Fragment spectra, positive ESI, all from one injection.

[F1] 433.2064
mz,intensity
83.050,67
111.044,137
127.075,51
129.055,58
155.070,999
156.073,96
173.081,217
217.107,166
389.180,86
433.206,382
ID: Tentatively 1,4,7,14,17,20-hexaoxacyclohexacosane-8,13,21,26-tetrone, O=C1CCCCC(=O)OCCOCCOC(=O)CCCCC(=O)OCCOCCO1 (C20H32O10, [M+H]+). Likely class: Carboxylic acids and derivatives. Estimated probability 0.67. Elutes at 647 s.
Fragment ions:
433.206 C20H33O10+ (precursor)
389.180 C18H29O9+ loss of C2H4O
217.107 C10H17O5+
173.081 C8H13O4+
129.055 C6H9O3+
127.075 C7H11O2+
111.044 C6H7O2+
83.050 C5H7O+
Possible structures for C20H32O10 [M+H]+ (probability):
1,4,7,14,17,20-hexaoxacyclohexacosane-8,13,21,26-tetrone, O=C1CCCCC(=O)OCCOCCOC(=O)CCCCC(=O)OCCOCCO1 0.67
not listed 0.33

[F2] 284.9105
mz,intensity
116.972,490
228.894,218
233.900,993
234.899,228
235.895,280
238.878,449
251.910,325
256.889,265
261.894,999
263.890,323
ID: Likely inorganic or metal-containing ion. Estimated probability 0.80. Elutes at 656 s.

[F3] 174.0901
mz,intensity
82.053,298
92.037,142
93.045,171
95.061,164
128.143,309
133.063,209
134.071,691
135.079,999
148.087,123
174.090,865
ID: Formula: undetermined. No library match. Elutes at 641 s.

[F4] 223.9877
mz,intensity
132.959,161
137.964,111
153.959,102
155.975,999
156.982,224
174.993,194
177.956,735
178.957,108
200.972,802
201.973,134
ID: Likely inorganic or metal-containing ion. Estimated probability 0.80. Elutes at 651 s.

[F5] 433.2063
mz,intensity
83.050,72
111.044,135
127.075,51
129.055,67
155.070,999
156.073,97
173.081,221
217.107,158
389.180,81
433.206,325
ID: Tentatively 1,4,7,14,17,20-hexaoxacyclohexacosane-8,13,21,26-tetrone, O=C1CCCCC(=O)OCCOCCOC(=O)CCCCC(=O)OCCOCCO1 (C20H32O10, [M+H]+). Likely class: Carboxylic acids and derivatives. Estimated probability 0.67. Elutes at 552 s.
Fragment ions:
433.206 C20H33O10+ (precursor)
389.180 C18H29O9+ loss of C2H4O
217.107 C10H17O5+
173.081 C8H13O4+
129.055 C6H9O3+
127.075 C7H11O2+
111.044 C6H7O2+
83.050 C5H7O+
Possible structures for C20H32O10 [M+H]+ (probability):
1,4,7,14,17,20-hexaoxacyclohexacosane-8,13,21,26-tetrone, O=C1CCCCC(=O)OCCOCCOC(=O)CCCCC(=O)OCCOCCO1 0.67
not listed 0.33

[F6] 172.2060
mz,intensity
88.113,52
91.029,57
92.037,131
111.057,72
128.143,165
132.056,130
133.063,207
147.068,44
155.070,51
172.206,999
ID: Ion formula probably C11H26N+. This spectrum alone may not be enough to confirm it. Elutes at 635 s.

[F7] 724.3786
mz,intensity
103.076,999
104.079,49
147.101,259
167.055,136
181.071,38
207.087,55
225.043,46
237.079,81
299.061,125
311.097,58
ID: Ranked ion formulas (unconfirmed): C33H58NO16+ 0.11. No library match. Elutes at 559 s.

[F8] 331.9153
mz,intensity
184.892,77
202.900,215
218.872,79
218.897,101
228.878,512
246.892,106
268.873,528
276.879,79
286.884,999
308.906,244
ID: Likely inorganic or metal-containing ion. Estimated probability 0.80. Elutes at 654 s.

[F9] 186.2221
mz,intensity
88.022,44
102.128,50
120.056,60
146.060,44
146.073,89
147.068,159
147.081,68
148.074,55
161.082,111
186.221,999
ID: Ion formula probably C12H28N+. Possibly formed in the source. Elutes at 644 s.

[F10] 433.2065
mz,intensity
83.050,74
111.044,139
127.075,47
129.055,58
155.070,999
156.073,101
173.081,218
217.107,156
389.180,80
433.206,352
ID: Tentatively 1,4,7,14,17,20-hexaoxacyclohexacosane-8,13,21,26-tetrone, O=C1CCCCC(=O)OCCOCCOC(=O)CCCCC(=O)OCCOCCO1 (C20H32O10, [M+H]+). Likely class: Carboxylic acids and derivatives. Estimated probability 0.67. Elutes at 611 s.
Fragment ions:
433.206 C20H33O10+ (precursor)
389.180 C18H29O9+ loss of C2H4O
217.107 C10H17O5+
173.081 C8H13O4+
129.055 C6H9O3+
127.075 C7H11O2+
111.044 C6H7O2+
83.050 C5H7O+
Possible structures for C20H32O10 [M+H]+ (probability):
1,4,7,14,17,20-hexaoxacyclohexacosane-8,13,21,26-tetrone, O=C1CCCCC(=O)OCCOCCOC(=O)CCCCC(=O)OCCOCCO1 0.67
not listed 0.33

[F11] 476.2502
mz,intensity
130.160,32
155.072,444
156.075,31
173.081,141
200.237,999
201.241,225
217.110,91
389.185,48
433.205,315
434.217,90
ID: Ranked ion formulas (unconfirmed): C22H38NO10+ 0.31. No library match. Elutes at 645 s.

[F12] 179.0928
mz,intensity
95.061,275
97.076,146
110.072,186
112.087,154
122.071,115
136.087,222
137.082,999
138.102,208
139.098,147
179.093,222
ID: C8H11N4O+; most likely C8H10N4O as [M+H]+. No structure assigned. Estimated probability 0.82. Elutes at 643 s.
Fragment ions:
179.093 C8H11N4O+ (precursor)
137.082 C6H9N4+ loss of C2H2O
136.087 C7H10N3+ loss of HNCO
122.071 C6H8N3+ loss of C2H3NO
112.087 C5H10N3+ loss of C3HNO
110.072 C5H8N3+ loss of C3H3NO
97.076 C5H9N2+ loss of C3H2N2O
95.061 C5H7N2+ loss of C3H4N2O

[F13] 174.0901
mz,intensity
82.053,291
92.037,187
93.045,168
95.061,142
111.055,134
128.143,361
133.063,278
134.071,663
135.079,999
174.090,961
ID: Formula: undetermined. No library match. Elutes at 621 s.

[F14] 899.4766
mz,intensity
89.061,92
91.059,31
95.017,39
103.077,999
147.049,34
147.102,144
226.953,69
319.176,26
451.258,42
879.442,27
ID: Fragments with one fitting formula: 103.077 C5H11O2+, 89.061 C4H9O2+. Formula: undetermined. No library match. Elutes at 647 s.

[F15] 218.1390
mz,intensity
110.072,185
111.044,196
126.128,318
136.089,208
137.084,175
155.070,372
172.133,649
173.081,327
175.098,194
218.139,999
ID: Ion formula probably C10H20NO4+. Estimated probability 0.85. Elutes at 646 s.
Fragment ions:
218.139 C10H20NO4+ (precursor)
175.098 C8H15O4+ loss of C2H5N
173.081 C8H13O4+ loss of C2H7N
172.133 C9H18NO2+ loss of CH2O2
126.128 C8H16N+ loss of C2H4O4
111.044 C6H7O2+

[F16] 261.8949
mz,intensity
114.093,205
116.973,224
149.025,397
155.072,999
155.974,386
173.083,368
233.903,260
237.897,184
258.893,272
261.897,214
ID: Likely inorganic or metal-containing ion. Estimated probability 0.80. Elutes at 654 s.

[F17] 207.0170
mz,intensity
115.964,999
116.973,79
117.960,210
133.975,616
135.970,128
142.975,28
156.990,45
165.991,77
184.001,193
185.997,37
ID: Likely inorganic or metal-containing ion. Estimated probability 0.80. Elutes at 654 s.

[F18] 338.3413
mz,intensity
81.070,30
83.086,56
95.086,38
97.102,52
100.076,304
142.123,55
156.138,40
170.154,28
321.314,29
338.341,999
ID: C22H44NO+; most likely C22H43NO as [M+H]+. No structure assigned. Likely class: Fatty Acyls. Estimated probability 0.88. Elutes at 549 s.
Fragment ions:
338.341 C22H44NO+ (precursor)
321.314 C22H41O+ loss of NH3
170.154 C10H20NO+
156.138 C9H18NO+
142.123 C8H16NO+
100.076 C5H10NO+
97.102 C7H13+
95.086 C7H11+
83.086 C6H11+
81.070 C6H9+

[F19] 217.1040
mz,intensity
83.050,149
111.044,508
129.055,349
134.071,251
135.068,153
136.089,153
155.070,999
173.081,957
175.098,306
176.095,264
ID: Ranked ion formulas (unconfirmed): C9H14N4NaO+ 0.22. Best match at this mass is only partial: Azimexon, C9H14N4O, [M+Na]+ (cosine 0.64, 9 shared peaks). Elutes at 637 s.

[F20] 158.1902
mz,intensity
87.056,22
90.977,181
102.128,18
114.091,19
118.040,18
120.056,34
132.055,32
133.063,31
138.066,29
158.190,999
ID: Likely inorganic or metal-containing ion. A better scan would help confirm this. Estimated probability 0.71. Elutes at 646 s.

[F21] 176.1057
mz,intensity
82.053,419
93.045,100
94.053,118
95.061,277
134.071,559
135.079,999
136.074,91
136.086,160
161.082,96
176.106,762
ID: Formula: undetermined. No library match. Elutes at 632 s.

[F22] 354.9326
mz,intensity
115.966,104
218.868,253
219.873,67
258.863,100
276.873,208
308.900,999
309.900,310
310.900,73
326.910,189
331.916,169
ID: Likely inorganic or metal-containing ion. Estimated probability 0.80. Elutes at 653 s.

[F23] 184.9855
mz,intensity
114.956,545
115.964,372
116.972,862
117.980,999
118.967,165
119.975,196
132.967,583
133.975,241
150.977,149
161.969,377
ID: Likely inorganic or metal-containing ion. Estimated probability 0.80. Elutes at 655 s.

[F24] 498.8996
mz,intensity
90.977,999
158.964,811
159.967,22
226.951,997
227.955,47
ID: Likely salt cluster ion: C7H3O10F6Na6+. Estimated probability 0.96. Elutes at 649 s.

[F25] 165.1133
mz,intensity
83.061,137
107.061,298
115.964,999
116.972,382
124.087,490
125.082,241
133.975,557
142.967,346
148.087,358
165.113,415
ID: Ion formula probably C8H13N4+. Some main peaks are unassigned, so the spectrum may be mixed. Elutes at 652 s.

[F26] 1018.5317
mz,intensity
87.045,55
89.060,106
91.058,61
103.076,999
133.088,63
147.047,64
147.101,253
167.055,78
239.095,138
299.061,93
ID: Fragments with one fitting formula: 89.060 C4H9O2+, 87.045 C4H7O2+. Formula: undetermined. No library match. Elutes at 580 s.

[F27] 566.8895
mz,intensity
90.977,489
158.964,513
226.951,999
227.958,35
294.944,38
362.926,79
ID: Likely inorganic or metal-containing ion. Estimated probability 0.80. Elutes at 650 s.

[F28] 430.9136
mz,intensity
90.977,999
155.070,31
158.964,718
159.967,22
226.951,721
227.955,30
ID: Likely inorganic or metal-containing ion. Estimated probability 0.80. Elutes at 649 s.

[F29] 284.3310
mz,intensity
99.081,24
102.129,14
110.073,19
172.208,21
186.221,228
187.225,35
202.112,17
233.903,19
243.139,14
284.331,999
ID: Ion formula probably C19H42N+. A better scan would help confirm this. Estimated probability 0.81. Elutes at 635 s.
Fragment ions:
284.331 C19H42N+ (precursor)
186.221 C12H28N+ loss of C7H14
172.208 C11H26N+
102.129 C6H16N+

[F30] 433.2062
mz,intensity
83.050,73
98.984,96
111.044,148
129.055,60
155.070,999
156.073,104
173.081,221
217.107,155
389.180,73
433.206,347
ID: Tentatively 1,4,7,14,17,20-hexaoxacyclohexacosane-8,13,21,26-tetrone, O=C1CCCCC(=O)OCCOCCOC(=O)CCCCC(=O)OCCOCCO1 (C20H32O10, [M+H]+). Likely class: Carboxylic acids and derivatives. Estimated probability 0.67. Elutes at 581 s.
Fragment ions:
433.206 C20H33O10+ (precursor)
389.180 C18H29O9+ loss of C2H4O
217.107 C10H17O5+
173.081 C8H13O4+
129.055 C6H9O3+
111.044 C6H7O2+
83.050 C5H7O+
Possible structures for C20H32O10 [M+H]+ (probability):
1,4,7,14,17,20-hexaoxacyclohexacosane-8,13,21,26-tetrone, O=C1CCCCC(=O)OCCOCCOC(=O)CCCCC(=O)OCCOCCO1 0.67
not listed 0.33

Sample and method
Organism: Homo sapiens
Acquired on: Q Exactive
Study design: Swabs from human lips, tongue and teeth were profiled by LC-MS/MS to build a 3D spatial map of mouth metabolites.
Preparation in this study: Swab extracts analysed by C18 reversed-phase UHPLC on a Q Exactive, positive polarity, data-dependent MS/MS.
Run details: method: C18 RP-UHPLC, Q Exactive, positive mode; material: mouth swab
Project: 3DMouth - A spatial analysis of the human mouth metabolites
